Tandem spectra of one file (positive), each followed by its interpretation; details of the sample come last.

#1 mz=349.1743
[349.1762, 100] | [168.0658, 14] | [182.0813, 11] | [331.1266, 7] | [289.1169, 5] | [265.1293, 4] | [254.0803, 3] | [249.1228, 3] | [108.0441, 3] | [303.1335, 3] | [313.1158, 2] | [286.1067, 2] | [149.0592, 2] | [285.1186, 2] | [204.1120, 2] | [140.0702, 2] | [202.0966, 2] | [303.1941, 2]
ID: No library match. No confident formula. Mass differences fit C2H6O to 303.1335. Low-mass fragments fit 168.0658 C8H10NO3+, 140.0702 C7H10NO2+, 108.0441 C6H6NO+. tR 560 s.

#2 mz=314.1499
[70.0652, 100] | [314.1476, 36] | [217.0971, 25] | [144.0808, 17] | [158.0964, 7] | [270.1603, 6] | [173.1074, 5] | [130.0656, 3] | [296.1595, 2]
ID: [M+H]+ of C17H19N3O3; probably O=C(O)C1Cc2c([nH]c3ccccc23)CN1C(=O)C1CCCN1 or a near isomer. tR 567 s.
Fragment ions: 314.1476 = C17H20N3O3+ (precursor) | 270.1603 = C16H20N3O+ (CO2 lost) | 217.0971 = C12H13N2O2+ (C5H7NO lost) | 173.1074 = C11H13N2+ | 158.0964 = C11H12N+ | 144.0808 = C10H10N+ | 70.0652 = C4H8N+
Chance of each structure for C17H19N3O3 [M+H]+: O=C(O)C1Cc2c([nH]c3ccccc23)CN1C(=O)C1CCCN1: 71% | something else: 29%

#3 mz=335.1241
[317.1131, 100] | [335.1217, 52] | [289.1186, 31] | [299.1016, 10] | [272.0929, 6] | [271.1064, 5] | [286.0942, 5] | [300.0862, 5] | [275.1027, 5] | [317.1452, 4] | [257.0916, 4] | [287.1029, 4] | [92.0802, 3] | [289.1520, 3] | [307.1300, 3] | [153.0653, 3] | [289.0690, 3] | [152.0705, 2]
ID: Likely formula C16H18N2O6 ([M+H]+, ion C16H19N2O6+). tR 561 s.
Fragment ions: 335.1217 = C16H19N2O6+ (precursor) | 317.1131 = C16H17N2O5+ (H2O lost) | 300.0862 = C16H14NO5+ (H2O + NH3 lost) | 299.1016 = C16H15N2O4+ (2 H2O lost) | 289.1186 = C15H17N2O4+ (CH2O2 lost) | 275.1027 = C14H15N2O4+ (C2H4O2 lost) | 257.0916 = C14H13N2O3+ (C2H6O3 lost)

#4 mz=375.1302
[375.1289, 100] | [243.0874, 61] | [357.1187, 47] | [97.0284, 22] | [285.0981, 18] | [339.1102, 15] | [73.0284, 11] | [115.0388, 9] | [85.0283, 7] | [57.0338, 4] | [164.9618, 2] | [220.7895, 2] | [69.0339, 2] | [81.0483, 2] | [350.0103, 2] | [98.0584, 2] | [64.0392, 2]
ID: Likely formula C17H18N4O6 ([M+H]+, ion C17H19N4O6+). Likely class: Pteridines and derivatives. tR 563 s.
Fragment ions: 375.1289 = C17H19N4O6+ (precursor) | 357.1187 = C17H17N4O5+ (H2O lost) | 285.0981 = C14H13N4O3+ (C3H6O3 lost) | 243.0874 = C12H11N4O2+ | 115.0388 = C5H7O3+ | 97.0284 = C5H5O2+ | 85.0283 = C4H5O2+ | 73.0284 = C3H5O2+ | 57.0338 = C3H5O+
Chance of each structure for C17H18N4O6 [M+H]+: Vitamin B2 aldehyde, Cc1cc2nc3c(=O)[nH]c(=O)nc-3n(CC(O)C(O)C(O)C=O)c2cc1C: 30% | Cc1cc2nc3c(=O)[nH]c(=O)nc-3n(CC3OC(O)C(O)C3O)c2cc1C: 14% | something else: 56%

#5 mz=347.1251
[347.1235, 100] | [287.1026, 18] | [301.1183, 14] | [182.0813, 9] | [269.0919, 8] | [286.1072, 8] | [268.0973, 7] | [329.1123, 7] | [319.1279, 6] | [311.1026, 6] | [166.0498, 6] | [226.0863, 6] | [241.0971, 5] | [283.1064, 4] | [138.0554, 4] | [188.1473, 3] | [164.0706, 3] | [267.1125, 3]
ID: Likely formula C17H18N2O6 ([M+H]+, ion C17H19N2O6+). tR 566 s.
Fragment ions: 347.1235 = C17H19N2O6+ (precursor) | 329.1123 = C17H17N2O5+ (H2O lost) | 319.1279 = C16H19N2O5+ (CO lost) | 311.1026 = C17H15N2O4+ (2 H2O lost) | 301.1183 = C16H17N2O4+ (CH2O2 lost) | 287.1026 = C15H15N2O4+ (C2H4O2 lost) | 286.1072 = C16H16NO4+ (CH3NO2 lost) | 269.0919 = C15H13N2O3+ (C2H6O3 lost) | 268.0973 = C16H14NO3+ (CH5NO3 lost) | 267.1125 = C16H15N2O2+ (CH4O4 lost) | 241.0971 = C14H13N2O2+ | 226.0863 = C14H12NO2+ | 182.0813 = C9H12NO3+ | 166.0498 = C8H8NO3+ | 164.0706 = C9H10NO2+ | 138.0554 = C7H8NO2+

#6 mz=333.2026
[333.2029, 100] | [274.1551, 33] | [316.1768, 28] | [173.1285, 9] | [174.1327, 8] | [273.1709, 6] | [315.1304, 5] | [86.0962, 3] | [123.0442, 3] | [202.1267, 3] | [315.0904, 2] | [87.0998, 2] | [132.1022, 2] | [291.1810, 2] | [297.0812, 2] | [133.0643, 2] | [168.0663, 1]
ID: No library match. Tentative formulas, best first: C16H25N6O2+ (67% of fragment height). Mass differences fit NH3 to 316.1768. Low-mass fragments fit 173.1285 C8H17N2O2+, 132.1022 C6H14NO2+, 123.0442 C7H7O2+, 86.0962 C5H12N+. tR 564 s.

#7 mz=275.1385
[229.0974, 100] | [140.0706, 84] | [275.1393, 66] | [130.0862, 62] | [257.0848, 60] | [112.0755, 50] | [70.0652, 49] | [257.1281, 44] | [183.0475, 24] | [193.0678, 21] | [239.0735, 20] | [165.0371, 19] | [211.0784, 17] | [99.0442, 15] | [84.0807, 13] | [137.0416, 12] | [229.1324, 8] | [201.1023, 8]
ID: Ion formula probably C15H19N2O3+. tR 559 s.
Fragment ions: 275.1393 = C15H19N2O3+ (precursor) | 257.1281 = C15H17N2O2+ (H2O lost) | 229.0974 = C13H13N2O2+ (C2H6O lost) | 201.1023 = C12H13N2O+ (C3H6O2 lost) | 140.0706 = C7H10NO2+ | 130.0862 = C6H12NO2+ | 112.0755 = C6H10NO+ | 99.0442 = C5H7O2+ | 84.0807 = C5H10N+ | 70.0652 = C4H8N+

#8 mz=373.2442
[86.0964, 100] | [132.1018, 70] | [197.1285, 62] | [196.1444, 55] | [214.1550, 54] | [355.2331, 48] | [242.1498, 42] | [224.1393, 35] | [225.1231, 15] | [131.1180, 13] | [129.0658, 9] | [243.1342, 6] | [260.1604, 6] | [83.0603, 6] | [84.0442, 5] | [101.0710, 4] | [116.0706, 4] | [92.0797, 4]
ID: Tentatively Gln-Leu-Ile, CCC(C)C(NC(=O)C(CC(C)C)NC(=O)C(N)CCC(N)=O)C(=O)O or a related isomer (C17H32N4O5, [M+H]+). tR 561 s.
Fragment ions: 355.2331 = C17H31N4O4+ (H2O lost) | 260.1604 = C11H22N3O4+ | 243.1342 = C11H19N2O4+ | 242.1498 = C11H20N3O3+ | 225.1231 = C11H17N2O3+ | 224.1393 = C11H18N3O2+ | 214.1550 = C10H20N3O2+ | 197.1285 = C10H17N2O2+ | 196.1444 = C10H18N3O+ | 132.1018 = C6H14NO2+ | 131.1180 = C6H15N2O+ | 129.0658 = C5H9N2O2+ | 116.0706 = C5H10NO2+ | 101.0710 = C4H9N2O+ | 86.0964 = C5H12N+ | 84.0442 = C4H6NO+ | 83.0603 = C4H7N2+
Chance of each structure for C17H32N4O5 [M+H]+: Gln-Ile-Leu, CCC(C)C(NC(=O)C(N)CCC(N)=O)C(=O)NC(CC(C)C)C(=O)O: 13% | Gln-Leu-Leu, CC(C)CC(NC(=O)C(CC(C)C)NC(=O)C(N)CCC(N)=O)C(=O)O: 12% | Gln-Leu-Ile, CCC(C)C(NC(=O)C(CC(C)C)NC(=O)C(N)CCC(N)=O)C(=O)O: 8% | Gln-Ile-Ile, CCC(C)C(NC(=O)C(NC(=O)C(N)CCC(N)=O)C(C)CC)C(=O)O: 6% | something else: 61%

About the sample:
Organism or sample type: Homo sapiens
Method: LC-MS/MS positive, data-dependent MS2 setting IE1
Treatment: omnivore diet
Material: stool
Extract: lyophilized
Project: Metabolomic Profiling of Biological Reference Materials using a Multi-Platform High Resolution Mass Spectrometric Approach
